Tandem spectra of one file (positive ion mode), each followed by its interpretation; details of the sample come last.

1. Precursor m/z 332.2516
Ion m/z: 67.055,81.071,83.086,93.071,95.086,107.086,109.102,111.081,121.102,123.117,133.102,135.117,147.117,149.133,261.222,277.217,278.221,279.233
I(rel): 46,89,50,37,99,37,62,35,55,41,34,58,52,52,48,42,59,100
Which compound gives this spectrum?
C18H35O5+; most likely C18H34O5 as [M+H]+. No structure assigned. What was isolated is the M+1 isotope of that ion. tR 764 s.

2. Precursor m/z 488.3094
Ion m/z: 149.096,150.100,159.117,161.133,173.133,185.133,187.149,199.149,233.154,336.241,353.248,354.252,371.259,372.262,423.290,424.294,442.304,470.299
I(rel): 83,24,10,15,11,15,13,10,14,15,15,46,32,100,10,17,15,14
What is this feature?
The ion is C29H43O6+. What was isolated is the M+1 isotope of that ion. tR 787 s.

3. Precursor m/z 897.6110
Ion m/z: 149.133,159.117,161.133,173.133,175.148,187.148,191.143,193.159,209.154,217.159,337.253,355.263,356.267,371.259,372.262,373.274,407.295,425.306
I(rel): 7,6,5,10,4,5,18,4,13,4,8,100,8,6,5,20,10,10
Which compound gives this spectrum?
Small ions: 173.133 C13H17+, 159.117 C12H15+, 149.133 C11H17+. tR 807 s.

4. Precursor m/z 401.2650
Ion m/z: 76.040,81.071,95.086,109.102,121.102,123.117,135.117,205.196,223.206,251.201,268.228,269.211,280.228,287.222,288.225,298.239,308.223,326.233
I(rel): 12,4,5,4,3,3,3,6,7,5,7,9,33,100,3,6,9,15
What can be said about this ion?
Tentatively O=C(O)CNC(=O)CCCCCCCCCCCCCCC(=O)NCC(=O)O or a related isomer (C20H36N2O6, [M+H]+). tR 808 s.
Peak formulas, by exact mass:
m/z 76.040 C2H6NO2+
m/z 81.071 C6H9+
m/z 95.086 C7H11+
m/z 109.102 C8H13+
m/z 205.196 C15H25+
m/z 223.206 C15H27O+
m/z 251.201 C16H27O2+
m/z 268.228 C16H30NO2+
m/z 269.211 C16H29O3+
m/z 280.228 C17H30NO2+
m/z 287.222 C16H31O4+
m/z 298.239 C17H32NO3+
m/z 308.223 C18H30NO3+
m/z 326.233 C18H32NO4+
Structure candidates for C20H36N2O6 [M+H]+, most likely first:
O=C(O)CNC(=O)CCCCCCCCCCCCCCC(=O)NCC(=O)O (41%)
O=C(O)CCCCCCCCCCCCCCC(=O)NCC(=O)NCC(=O)O (in silico) (6%)
something else (53%)

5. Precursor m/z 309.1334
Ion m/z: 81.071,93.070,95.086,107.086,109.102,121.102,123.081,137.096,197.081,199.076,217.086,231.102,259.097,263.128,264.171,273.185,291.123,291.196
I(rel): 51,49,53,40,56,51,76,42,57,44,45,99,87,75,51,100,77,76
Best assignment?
C16H21O6+; most likely C16H20O6 as [M+H]+. No structure assigned. tR 811 s.
Peak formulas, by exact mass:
m/z 81.071 C6H9+
m/z 93.070 C7H9+
m/z 95.086 C7H11+
m/z 107.086 C8H11+
m/z 109.102 C8H13+
m/z 121.102 C9H13+
m/z 123.081 C8H11O+
m/z 137.096 C9H13O+
m/z 197.081 C10H13O4+
m/z 199.076 C13H11O2+
m/z 217.086 C13H13O3+
m/z 231.102 C14H15O3+
m/z 259.097 C15H15O4+
m/z 263.128 C15H19O4+
m/z 291.123 C16H19O5+
Structure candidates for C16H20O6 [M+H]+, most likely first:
COC1=C(OC)C(=O)C(CC=C(C)CCC(=O)O)=C(C)C1=O (10%)
COC1=C(OC)C(=O)C(CCC2(C)CCC(=O)O2)=C(C)C1=O (7%)
COCC12C(=O)C(OC)=CC(=O)C1CC=C(C)C2CC(=O)O (5%)
something else (78%)

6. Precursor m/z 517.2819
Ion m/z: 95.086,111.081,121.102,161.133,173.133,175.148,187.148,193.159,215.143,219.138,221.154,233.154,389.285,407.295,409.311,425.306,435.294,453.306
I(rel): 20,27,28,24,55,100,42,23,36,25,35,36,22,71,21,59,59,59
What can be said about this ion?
Small ions: 173.133 C13H17+, 161.133 C12H17+, 121.102 C9H13+, 111.081 C7H11O+, 95.086 C7H11+. tR 853 s.

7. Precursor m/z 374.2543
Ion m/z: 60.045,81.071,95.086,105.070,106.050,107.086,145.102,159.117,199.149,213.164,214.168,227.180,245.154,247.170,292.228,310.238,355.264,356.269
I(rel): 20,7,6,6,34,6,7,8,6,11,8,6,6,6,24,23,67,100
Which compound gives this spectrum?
Ion formula probably C19H36NO6+. Another ion of the same compound would help confirm this. Some main peaks are unassigned, so the spectrum may be mixed. tR 854 s.

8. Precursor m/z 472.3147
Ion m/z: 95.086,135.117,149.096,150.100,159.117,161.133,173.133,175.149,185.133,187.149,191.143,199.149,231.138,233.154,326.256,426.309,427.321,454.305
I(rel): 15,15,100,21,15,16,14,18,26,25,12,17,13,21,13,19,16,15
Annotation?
The ion is C29H43O5+. What was isolated is the M+1 isotope of that ion. tR 872 s.

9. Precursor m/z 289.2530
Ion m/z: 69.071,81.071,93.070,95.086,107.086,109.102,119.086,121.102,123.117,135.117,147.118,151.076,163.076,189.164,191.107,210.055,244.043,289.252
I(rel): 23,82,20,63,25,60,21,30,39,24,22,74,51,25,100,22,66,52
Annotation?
Small ions: 147.118 C11H15+, 135.117 C10H15+, 123.117 C9H15+, 121.102 C9H13+, 119.086 C9H11+, 109.102 C8H13+, 107.086 C8H11+, 95.086 C7H11+, 93.070 C7H9+, 81.071 C6H9+, 69.071 C5H9+. tR 896 s.

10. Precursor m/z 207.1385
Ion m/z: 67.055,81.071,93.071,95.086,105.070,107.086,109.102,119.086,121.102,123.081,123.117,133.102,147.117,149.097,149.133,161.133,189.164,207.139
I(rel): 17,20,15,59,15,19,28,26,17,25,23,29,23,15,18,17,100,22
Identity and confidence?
The ion is C13H19O2+. tR 902 s.
Peak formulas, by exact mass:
m/z 67.055 C5H7+
m/z 81.071 C6H9+
m/z 93.071 C7H9+
m/z 95.086 C7H11+
m/z 105.070 C8H9+
m/z 107.086 C8H11+
m/z 109.102 C8H13+
m/z 119.086 C9H11+
m/z 121.102 C9H13+
m/z 123.081 C8H11O+
m/z 123.117 C9H15+
m/z 133.102 C10H13+
m/z 147.117 C11H15+
m/z 149.097 C10H13O+
m/z 149.133 C11H17+
m/z 161.133 C12H17+
m/z 207.139 precursor

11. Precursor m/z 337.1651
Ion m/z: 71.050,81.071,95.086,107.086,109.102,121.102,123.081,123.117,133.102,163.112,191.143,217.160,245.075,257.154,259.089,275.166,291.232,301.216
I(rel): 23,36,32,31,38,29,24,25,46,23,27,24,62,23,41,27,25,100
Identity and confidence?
Ion formula probably C18H25O6+. A better scan would help confirm this. tR 941 s.
Peak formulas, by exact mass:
m/z 71.050 C4H7O+
m/z 81.071 C6H9+
m/z 95.086 C7H11+
m/z 107.086 C8H11+
m/z 109.102 C8H13+
m/z 121.102 C9H13+
m/z 123.081 C8H11O+
m/z 123.117 C9H15+
m/z 133.102 C10H13+
m/z 163.112 C11H15O+
m/z 191.143 C13H19O+
m/z 217.160 C15H21O+
m/z 257.154 C17H21O2+
m/z 275.166 C17H23O3+

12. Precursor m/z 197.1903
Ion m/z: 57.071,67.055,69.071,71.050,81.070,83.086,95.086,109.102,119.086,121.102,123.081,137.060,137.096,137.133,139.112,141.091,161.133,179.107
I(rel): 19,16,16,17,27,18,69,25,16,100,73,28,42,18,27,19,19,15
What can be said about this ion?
C13H25O+; most likely C13H24O as [M+H]+. No structure assigned. tR 943 s.

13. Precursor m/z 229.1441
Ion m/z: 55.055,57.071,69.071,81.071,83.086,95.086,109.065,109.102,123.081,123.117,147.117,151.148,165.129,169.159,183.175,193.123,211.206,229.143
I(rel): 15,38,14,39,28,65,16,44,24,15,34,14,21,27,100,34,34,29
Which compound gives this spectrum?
C12H21O4+; most likely C12H20O4 as [M+H]+. No structure assigned. tR 966 s.
Peak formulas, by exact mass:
m/z 55.055 C4H7+
m/z 57.071 C4H9+
m/z 69.071 C5H9+
m/z 81.071 C6H9+
m/z 83.086 C6H11+
m/z 95.086 C7H11+
m/z 109.065 C7H9O+
m/z 109.102 C8H13+
m/z 123.081 C8H11O+
m/z 123.117 C9H15+
m/z 147.117 C11H15+
m/z 151.148 C11H19+
m/z 165.129 C11H17O+
m/z 193.123 C12H17O2+
m/z 229.143 precursor

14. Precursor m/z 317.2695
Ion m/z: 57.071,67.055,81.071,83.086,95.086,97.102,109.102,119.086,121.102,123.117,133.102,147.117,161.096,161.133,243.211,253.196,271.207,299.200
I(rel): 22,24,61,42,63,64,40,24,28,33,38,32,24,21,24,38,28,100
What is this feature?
C18H37O4+; most likely C18H36O4 as [M+H]+. No structure assigned. tR 983 s.
Peak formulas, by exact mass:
m/z 57.071 C4H9+
m/z 67.055 C5H7+
m/z 81.071 C6H9+
m/z 83.086 C6H11+
m/z 95.086 C7H11+
m/z 97.102 C7H13+
m/z 109.102 C8H13+
m/z 119.086 C9H11+
m/z 121.102 C9H13+
m/z 123.117 C9H15+
m/z 133.102 C10H13+
m/z 147.117 C11H15+
m/z 161.133 C12H17+
Structure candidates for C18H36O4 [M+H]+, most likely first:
9,10-Dihydroxystearic acid, CCCCCCCCC(O)C(O)CCCCCCCC(=O)O (30%)
something else (70%)

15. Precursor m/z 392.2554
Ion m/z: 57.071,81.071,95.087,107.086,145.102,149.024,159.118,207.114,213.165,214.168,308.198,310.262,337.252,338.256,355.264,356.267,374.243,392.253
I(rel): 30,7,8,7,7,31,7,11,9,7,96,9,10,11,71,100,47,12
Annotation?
Small ions: 159.118 C12H15+, 145.102 C11H13+, 107.086 C8H11+, 95.087 C7H11+, 81.071 C6H9+, 57.071 C4H9+. tR 989 s.

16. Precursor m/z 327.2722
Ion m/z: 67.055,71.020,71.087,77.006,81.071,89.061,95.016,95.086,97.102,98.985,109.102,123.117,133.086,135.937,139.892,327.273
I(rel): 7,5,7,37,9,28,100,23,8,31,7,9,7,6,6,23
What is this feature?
Small ions: 123.117 C9H15+, 109.102 C8H13+, 97.102 C7H13+, 95.086 C7H11+, 89.061 C4H9O2+, 81.071 C6H9+, 71.087 C5H11+, 67.055 C5H7+. Often a marker: 89.061 (polyethylene glycol unit); isomers are possible. tR 1068 s.

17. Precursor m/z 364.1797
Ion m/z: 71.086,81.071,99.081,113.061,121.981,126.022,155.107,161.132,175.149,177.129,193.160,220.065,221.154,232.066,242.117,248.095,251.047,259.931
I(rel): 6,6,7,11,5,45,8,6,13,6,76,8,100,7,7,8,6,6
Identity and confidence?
C16H30NO6S+; most likely C16H29NO6S as [M+H]+. No structure assigned. Class: Fatty Acyls. tR 1076 s.
Peak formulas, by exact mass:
m/z 71.086 C5H11+
m/z 81.071 C6H9+
m/z 99.081 C6H11O+
m/z 113.061 C6H9O2+
m/z 126.022 C2H8NO3S+
m/z 155.107 C9H15O2+
m/z 175.149 C13H19+
m/z 177.129 C12H17O+
m/z 193.160 C13H21O+
m/z 220.065 C8H14NO4S+
m/z 221.154 C14H21O2+
m/z 232.066 C9H14NO4S+
m/z 242.117 C15H16NO2+
m/z 248.095 C10H18NO4S+
Structure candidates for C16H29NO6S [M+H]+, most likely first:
CCCCCC(=O)CCC(=O)CCCCC(=O)NCCS(=O)(=O)O (in silico) (15%)
CCCCCC(=O)CCCC(=O)CCCC(=O)NCCS(=O)(=O)O (in silico) (3%)
something else (82%)

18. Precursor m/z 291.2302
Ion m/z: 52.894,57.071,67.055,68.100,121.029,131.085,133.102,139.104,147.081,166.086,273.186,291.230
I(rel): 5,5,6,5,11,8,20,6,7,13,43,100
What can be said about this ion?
Ion formula probably C17H32NaO2+. Another ion of the same compound would help confirm this. tR 1077 s.

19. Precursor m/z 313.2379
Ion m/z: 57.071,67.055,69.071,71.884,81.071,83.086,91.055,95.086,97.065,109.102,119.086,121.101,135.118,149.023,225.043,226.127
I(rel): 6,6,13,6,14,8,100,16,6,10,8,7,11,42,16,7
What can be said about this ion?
C18H33O4+; most likely C18H32O4 as [M+H]+. No structure assigned. tR 1081 s.
Peak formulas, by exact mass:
m/z 57.071 C4H9+
m/z 67.055 C5H7+
m/z 69.071 C5H9+
m/z 81.071 C6H9+
m/z 83.086 C6H11+
m/z 91.055 C7H7+
m/z 95.086 C7H11+
m/z 97.065 C6H9O+
m/z 109.102 C8H13+
m/z 119.086 C9H11+
m/z 121.101 C9H13+
m/z 135.118 C10H15+

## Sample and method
Species: Mus musculus
Instrument: Q-Exactive
Study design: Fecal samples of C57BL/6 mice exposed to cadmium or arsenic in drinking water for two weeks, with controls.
Run details: material: feces; time: 2 weeks exposure; method: nanoLC Q-Exactive positive DDA; strain: C57BL/6; medium: drinking water
Data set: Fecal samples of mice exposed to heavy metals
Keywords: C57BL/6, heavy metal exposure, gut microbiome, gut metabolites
